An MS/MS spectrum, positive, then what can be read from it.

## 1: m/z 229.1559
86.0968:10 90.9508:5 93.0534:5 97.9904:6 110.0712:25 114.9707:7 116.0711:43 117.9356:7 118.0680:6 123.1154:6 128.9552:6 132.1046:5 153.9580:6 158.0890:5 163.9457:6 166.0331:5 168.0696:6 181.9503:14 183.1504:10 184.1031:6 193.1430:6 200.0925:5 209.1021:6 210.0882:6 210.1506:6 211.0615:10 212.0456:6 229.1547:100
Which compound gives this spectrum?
Best ion formula, uncertain: C11H21N2O3+. A better scan would help confirm this. tR 32 s.

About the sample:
Organism: Homo sapiens
Mass spectrometer: maXis
Study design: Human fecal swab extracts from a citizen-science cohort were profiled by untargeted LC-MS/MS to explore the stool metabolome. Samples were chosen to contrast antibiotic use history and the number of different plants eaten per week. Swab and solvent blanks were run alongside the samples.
Extract: 90% ethanol
Material: feces (swab extract)
Project: AMG 500 09202016
Keywords: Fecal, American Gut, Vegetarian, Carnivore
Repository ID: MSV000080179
